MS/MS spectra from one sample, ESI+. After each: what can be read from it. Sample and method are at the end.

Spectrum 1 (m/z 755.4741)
245.2256 5 C18H29+
262.2515 71 C18H32N+
263.2554 3
280.2609 4 C18H34NO+
360.2290 19
378.2390 100
379.2408 9
-> Tentative composition C36H73N2O10P2+.

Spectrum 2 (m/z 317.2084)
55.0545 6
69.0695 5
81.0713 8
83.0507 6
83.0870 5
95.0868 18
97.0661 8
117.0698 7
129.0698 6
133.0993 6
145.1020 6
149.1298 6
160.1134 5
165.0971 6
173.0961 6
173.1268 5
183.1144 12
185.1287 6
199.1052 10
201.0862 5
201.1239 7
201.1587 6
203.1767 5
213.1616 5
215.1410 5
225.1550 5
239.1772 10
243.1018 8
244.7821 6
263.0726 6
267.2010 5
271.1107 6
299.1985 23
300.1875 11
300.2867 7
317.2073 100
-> Precursor loses H2O to 299.1985. Small ions: 129.0698 C10H9+, 117.0698 C9H9+, 97.0661 C6H9O+, 95.0868 C7H11+, 81.0713 C6H9+, 69.0695 C5H9+, 55.0545 C4H7+. Ranked ion formulas (unconfirmed): C18H30NaO3+ 0.33. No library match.

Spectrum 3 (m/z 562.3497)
86.0965 4
104.1070 86 C5H14NO+
184.0721 70 C5H15NO4P+
185.0757 2
258.1097 3
526.3279 10 C28H49NO6P+ (loss of 2 H2O)
544.3383 100 C28H51NO7P+ (loss of H2O)
545.3411 10
-> Probably PC 20:2, C28H52NO8P, as [M+H]+.

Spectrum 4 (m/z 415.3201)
55.0547 9 C4H7+
69.0695 6 C5H9+
81.0700 8 C6H9+
83.0862 7 C6H11+
95.0851 10 C7H11+
97.1011 63 C7H13+
107.0850 7 C8H11+
109.1007 13 C8H13+
119.0849 10 C9H11+
123.1175 10 C9H15+
133.1002 17 C10H13+
135.1165 8 C10H15+
145.1007 9 C11H13+
147.1156 15 C11H15+
151.1110 6 C10H15O+
157.1005 7 C12H13+
159.1160 24 C12H15+
161.1315 5 C12H17+
163.1103 11 C11H15O+
173.1311 7 C13H17+
187.1479 6 C14H19+
199.1471 6 C15H19+
211.1458 6 C16H19+
213.1623 8 C16H21+
217.1926 7 C16H25+
241.1939 5 C18H25+
253.1937 48 C19H25+
255.2094 24 C19H27+
271.2044 100 C19H27O+
295.2400 10 C22H31+
309.2556 7 C23H33+
351.3029 86 C26H39+ (loss of CH2O2 + H2O)
352.3066 7
369.3140 51 C26H41O+ (loss of CH2O2)
397.3083 20 C27H41O2+ (loss of H2O)
415.3187 16 precursor
-> Ion C27H43O3+, likely [M+H]+ of C27H42O3; structure open.
Chance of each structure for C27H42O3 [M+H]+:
  CC1CCC(C(C)C2CCC3C4CC=C5CC(O)CCC5(C)C4CCC23C)OC1=O (0.07)
  CC(C)CC=CC(C(=O)O)C1CCC2C3CC=C4CC(O)CCC4(C)C3CCC12C (in silico) (0.04)
  not listed (0.89)

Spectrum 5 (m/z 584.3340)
86.0965 6 C5H12N+
104.1069 100 C5H14NO+
184.0725 61 C5H15NO4P+
297.1218 5 C15H22O4P+
298.1256 6
525.2554 31 C27H42O8P+ (loss of C3H9N)
548.3115 9 C30H47NO6P+ (loss of 2 H2O)
549.3178 2
566.3227 89 C30H49NO7P+ (loss of H2O)
567.3243 8
584.3319 17 precursor
-> Ion C30H51NO8P+, likely [M+H]+ of C30H50NO8P; structure open. Likely class: Glycerophospholipids.

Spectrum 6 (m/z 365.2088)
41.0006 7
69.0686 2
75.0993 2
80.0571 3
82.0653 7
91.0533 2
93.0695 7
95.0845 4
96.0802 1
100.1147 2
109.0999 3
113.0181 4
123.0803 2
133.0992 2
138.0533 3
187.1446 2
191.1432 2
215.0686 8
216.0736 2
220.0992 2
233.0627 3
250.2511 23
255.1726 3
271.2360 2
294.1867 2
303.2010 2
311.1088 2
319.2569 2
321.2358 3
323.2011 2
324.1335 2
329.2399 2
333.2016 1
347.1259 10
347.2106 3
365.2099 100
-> Small ions: 82.0653 C5H8N+, 69.0686 C5H9+, 41.0006 C2HO+. No confident formula. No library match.

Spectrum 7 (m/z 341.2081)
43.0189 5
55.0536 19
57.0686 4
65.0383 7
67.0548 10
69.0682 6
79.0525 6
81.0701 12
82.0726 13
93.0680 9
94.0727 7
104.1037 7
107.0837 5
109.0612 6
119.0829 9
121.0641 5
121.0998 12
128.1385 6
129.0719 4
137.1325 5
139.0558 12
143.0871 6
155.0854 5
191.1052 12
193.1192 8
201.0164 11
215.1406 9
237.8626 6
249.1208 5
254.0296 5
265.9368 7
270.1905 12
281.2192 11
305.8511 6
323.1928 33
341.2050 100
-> Small ions: 155.0854 C12H11+, 137.1325 C10H17+, 81.0701 C6H9+, 69.0682 C5H9+, 67.0548 C5H7+, 57.0686 C4H9+, 55.0536 C4H7+, 43.0189 C2H3O+. No confident formula. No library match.

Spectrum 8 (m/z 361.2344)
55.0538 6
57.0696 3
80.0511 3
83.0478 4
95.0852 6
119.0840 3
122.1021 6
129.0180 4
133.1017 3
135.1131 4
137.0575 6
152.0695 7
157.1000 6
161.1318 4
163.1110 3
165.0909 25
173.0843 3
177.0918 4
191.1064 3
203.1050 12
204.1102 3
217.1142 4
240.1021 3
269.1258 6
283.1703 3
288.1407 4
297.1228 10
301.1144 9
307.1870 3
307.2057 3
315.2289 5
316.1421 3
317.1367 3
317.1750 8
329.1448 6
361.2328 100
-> Precursor loses CH2O2 to 315.2289. Small ions: 133.1017 C10H13+, 57.0696 C4H9+, 55.0538 C4H7+. No confident formula. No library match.

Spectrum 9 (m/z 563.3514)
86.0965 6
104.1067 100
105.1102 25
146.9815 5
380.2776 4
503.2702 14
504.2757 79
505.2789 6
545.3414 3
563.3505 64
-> Precursor loses C3H9N to 504.2757. Small ions: 104.1067 C5H14NO+, 86.0965 C5H12N+. Ranked ion formulas (unconfirmed): C27H51N2O10+ 0.22. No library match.

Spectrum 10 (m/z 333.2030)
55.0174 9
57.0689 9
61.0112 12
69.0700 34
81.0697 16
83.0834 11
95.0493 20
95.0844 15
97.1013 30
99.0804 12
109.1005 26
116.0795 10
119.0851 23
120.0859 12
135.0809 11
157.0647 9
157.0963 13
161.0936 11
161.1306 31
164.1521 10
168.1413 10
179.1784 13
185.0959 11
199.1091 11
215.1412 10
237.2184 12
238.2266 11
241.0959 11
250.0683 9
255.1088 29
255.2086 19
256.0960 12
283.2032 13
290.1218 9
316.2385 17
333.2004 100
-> Small ions: 97.1013 C7H13+, 81.0697 C6H9+, 69.0700 C5H9+, 57.0689 C4H9+, 55.0174 C3H3O+. Ranked ion formulas (unconfirmed): C20H29O4+ 0.10; C15H29N2O6+ 0.09; C18H30NaO4+ 0.08. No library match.

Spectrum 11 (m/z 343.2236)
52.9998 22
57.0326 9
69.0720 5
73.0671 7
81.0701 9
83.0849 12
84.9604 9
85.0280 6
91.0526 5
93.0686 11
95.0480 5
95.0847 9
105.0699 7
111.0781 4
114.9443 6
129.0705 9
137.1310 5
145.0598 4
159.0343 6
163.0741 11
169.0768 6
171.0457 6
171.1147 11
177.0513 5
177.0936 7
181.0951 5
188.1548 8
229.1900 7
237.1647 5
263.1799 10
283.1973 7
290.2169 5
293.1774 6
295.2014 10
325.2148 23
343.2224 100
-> Precursor loses H2O to 325.2148. Small ions: 129.0705 C10H9+, 105.0699 C8H9+, 83.0849 C6H11+, 81.0701 C6H9+, 57.0326 C3H5O+. Ranked ion formulas (unconfirmed): C20H32NaO3+ 0.19. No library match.

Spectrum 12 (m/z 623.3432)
145.0986 3
147.1156 4 C11H15+
157.0851 6 C8H13O3+
159.1164 3
255.2093 100 C19H27+
256.2124 6
273.2190 57 C19H29O+
274.2223 4
285.2573 4 C21H33+
411.2871 15 C27H39O3+
429.2987 21 C27H41O4+
431.2420 6 C25H35O6+
447.3092 16 C27H43O5+
448.3112 2
449.2519 61 C25H37O7+
450.2552 6
623.3398 16 precursor
-> Ion C33H51O11+, likely [M+H]+ of C33H50O11; structure open. Likely class: Steroids and steroid derivatives.
Chance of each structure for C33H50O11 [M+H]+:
  CC1C2C(CC3C4CCC5CC(OC6OC(C(=O)O)C(O)C(O)C6O)CCC5(C)C4CCC32C)OC12CCC(C(=O)O)CO2 (in silico) (0.12)
  not listed (0.88)

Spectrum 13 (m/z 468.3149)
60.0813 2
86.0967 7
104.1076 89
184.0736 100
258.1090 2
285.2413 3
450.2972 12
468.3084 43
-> Small ions: 104.1076 C5H14NO+, 86.0967 C5H12N+. Ranked ion formulas (unconfirmed): C29H42NO4+ 0.10. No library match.

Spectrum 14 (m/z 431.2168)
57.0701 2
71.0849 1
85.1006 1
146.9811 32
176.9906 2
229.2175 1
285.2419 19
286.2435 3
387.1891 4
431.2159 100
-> Small ions: 57.0701 C4H9+. Ranked ion formulas (unconfirmed): C19H37NaO7P+ 0.19. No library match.

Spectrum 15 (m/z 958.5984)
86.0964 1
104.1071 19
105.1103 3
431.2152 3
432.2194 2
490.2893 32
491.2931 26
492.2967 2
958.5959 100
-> Tentative composition C44H92N2NaO14P2+. The selected precursor is its M+1 isotope peak.

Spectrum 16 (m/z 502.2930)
44.0503 8 C2H6N+
67.0552 2
86.0961 16 C5H12N+
91.0543 4 C7H7+
93.0699 3
95.0856 5 C7H11+
104.1072 100 C5H14NO+
105.0703 4
105.1106 4
107.0860 3
119.0837 2
129.0548 3
132.0884 3
133.0910 3
146.9809 8 C2H5NaO4P+
153.0876 2
269.2202 3
359.2570 4
360.2601 5 C17H40NNaO3P+
361.2619 18
443.2135 83 C20H37NaO7P+ (loss of C3H9N)
444.2156 5
502.2924 29 precursor
-> Ion C23H46NNaO7P+, likely [M+Na]+ of C23H46NO7P; structure open. Likely class: Glycerophospholipids.

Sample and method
Source: Homo sapiens
Acquired on: 6545 Q-TOF LC/MS
Title: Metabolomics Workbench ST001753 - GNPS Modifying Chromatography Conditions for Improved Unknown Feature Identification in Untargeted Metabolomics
Keywords: GNPS
